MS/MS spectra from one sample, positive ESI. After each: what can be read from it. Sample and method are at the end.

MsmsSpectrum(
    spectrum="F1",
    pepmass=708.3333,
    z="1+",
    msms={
    105.0702: (11, "C8H9+"),
    119.0858: (10, "C9H11+"),
    131.0857: (18, "C10H11+"),
    144.0936: (12, "C11H12+•"),
    159.0810: (10, "C11H11O+"),
    159.1169: (82, "C12H15+"),
    160.1202: 43,
    169.1012: (17, "C13H13+"),
    172.0882: 66,
    173.0917: (36, "C7H13N2O3+"),
    174.0944: 10,
    187.1118: (100, "C13H15O+"),
    188.1151: 61,
    189.1172: 15
}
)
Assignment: Tentative composition C34H50N3O13+. (p = 0.65). Retention time: 583 s.

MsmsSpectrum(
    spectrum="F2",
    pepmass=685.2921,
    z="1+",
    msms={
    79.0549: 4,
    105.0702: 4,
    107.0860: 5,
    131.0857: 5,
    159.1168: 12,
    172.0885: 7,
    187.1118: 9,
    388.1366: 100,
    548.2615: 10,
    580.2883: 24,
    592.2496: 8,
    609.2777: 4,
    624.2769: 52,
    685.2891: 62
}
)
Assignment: By mass alone: 159.1168 C12H15+, 131.0857 C10H11+, 107.0860 C8H11+. Formula candidates: C30H45N4O14+ (97% of fragment height). Retention time: 585 s.

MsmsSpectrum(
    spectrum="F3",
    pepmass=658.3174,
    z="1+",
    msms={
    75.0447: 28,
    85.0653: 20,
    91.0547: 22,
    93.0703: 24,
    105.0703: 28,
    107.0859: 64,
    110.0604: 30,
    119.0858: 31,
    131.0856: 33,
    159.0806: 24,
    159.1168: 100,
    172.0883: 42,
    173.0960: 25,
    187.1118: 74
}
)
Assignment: By mass alone: 159.1168 C12H15+, 131.0856 C10H11+, 119.0858 C9H11+, 110.0604 C6H8NO+, 107.0859 C8H11+, 105.0703 C8H9+, 93.0703 C7H9+, 91.0547 C7H7+, 85.0653 C5H9O+, 75.0447 C3H7O2+. Formula candidates: C42H44NO6+ (100% of fragment height). Retention time: 585 s.

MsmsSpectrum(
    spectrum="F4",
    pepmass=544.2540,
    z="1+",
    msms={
    75.0447: (36, "C3H7O2+"),
    105.0703: (50, "C8H9+"),
    107.0859: (69, "C8H11+"),
    119.0857: (57, "C9H11+"),
    123.0442: (72, "C7H7O2+"),
    131.0856: (42, "C10H11+"),
    159.0805: (39, "C11H11O+"),
    159.1168: (100, "C12H15+"),
    168.0655: (39, "C8H10NO3+"),
    173.0959: (54, "C12H13O+"),
    175.1116: (43, "C12H15O+"),
    187.1117: (55, "C13H15O+"),
    216.1382: (42, "C14H18NO+"),
    226.0707: (41, "C10H12NO5+")
}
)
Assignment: Ion C29H38NO9+, likely [M+H]+ of C29H37NO9; structure open. (p = 0.83). Retention time: 586 s.

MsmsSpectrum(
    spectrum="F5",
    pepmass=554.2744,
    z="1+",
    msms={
    105.0702: (19, "C8H9+"),
    107.0858: (24, "C8H11+"),
    119.0856: (15, "C9H11+"),
    131.0857: (25, "C10H11+"),
    144.0934: (14, "C11H12+•"),
    159.1168: (100, "C12H15+"),
    160.1201: 49,
    169.1012: (19, "C13H13+"),
    172.0882: (71, "C12H12O+•"),
    173.0917: 36,
    187.1117: (78, "C13H15O+"),
    188.1151: 41,
    189.1170: 15,
    524.2552: 18
}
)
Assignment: Tentative composition C31H40NO8+. (p = 0.68). Retention time: 586 s.
Ranked candidates for C31H39NO8 [M+H]+: divergolide E, CCC1C=CC(C(O)C=C(C)C)OC(=O)C(C)=CCC(=O)Nc2cc(O)cc3c2OC2(CC1)CC(=O)C(C)C3O2: 0.24 | divergolide H, CCC1C=CC(O)C(C=C(C)C)OC(=O)C(C)=CCC(=O)Nc2cc(O)cc3c2OC2(CC1)CC(=O)C(C)C3O2: 0.03 | something else: 0.73

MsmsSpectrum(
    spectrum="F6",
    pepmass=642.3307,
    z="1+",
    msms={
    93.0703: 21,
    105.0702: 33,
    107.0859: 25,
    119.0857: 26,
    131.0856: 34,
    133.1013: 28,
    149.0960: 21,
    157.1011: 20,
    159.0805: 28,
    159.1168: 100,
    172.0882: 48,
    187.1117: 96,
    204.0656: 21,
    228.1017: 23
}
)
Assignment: By mass alone: 159.1168 C12H15+, 157.1011 C12H13+, 149.0960 C10H13O+, 133.1013 C10H13+, 131.0856 C10H11+, 119.0857 C9H11+, 107.0859 C8H11+, 105.0702 C8H9+, 93.0703 C7H9+. Retention time: 586 s.

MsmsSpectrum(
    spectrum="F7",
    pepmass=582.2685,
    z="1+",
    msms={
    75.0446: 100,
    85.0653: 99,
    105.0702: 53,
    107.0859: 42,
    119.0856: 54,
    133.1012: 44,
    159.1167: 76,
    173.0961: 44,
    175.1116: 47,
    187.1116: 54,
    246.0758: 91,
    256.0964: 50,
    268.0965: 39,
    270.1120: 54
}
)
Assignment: By mass alone: 159.1167 C12H15+, 133.1012 C10H13+, 119.0856 C9H11+, 107.0859 C8H11+, 105.0702 C8H9+, 85.0653 C5H9O+, 75.0446 C3H7O2+. Retention time: 587 s.

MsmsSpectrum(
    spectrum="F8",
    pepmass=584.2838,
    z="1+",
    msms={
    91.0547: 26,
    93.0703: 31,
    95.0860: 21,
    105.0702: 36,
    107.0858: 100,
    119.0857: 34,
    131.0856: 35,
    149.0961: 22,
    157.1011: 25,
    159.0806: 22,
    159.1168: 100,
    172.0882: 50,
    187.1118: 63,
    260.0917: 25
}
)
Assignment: By mass alone: 159.1168 C12H15+, 157.1011 C12H13+, 149.0961 C10H13O+, 131.0856 C10H11+, 119.0857 C9H11+, 107.0858 C8H11+, 105.0702 C8H9+, 95.0860 C7H11+, 93.0703 C7H9+, 91.0547 C7H7+. Formula candidates: C32H42NO9+ (96% of fragment height). Retention time: 590 s.

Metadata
Source: Streptomyces sp. 11-1-2
Instrument: Q Exactive
Preparation in this study: Agar plate cultures extracted with ethyl acetate, dried, redissolved in methanol; Vanquish UHPLC, C18 column, water/acetonitrile with formic acid gradient, Q Exactive Orbitrap, mixed polarity mode.
Time: 14 days
Material: agar culture ethyl acetate extract
Strain: 11-1-2
Genotype: wild type
Medium: modified maltose-yeast extract-malt extract agar
Study: Metabolomics of plant pathogen Streptomyces sp. 11-1-2
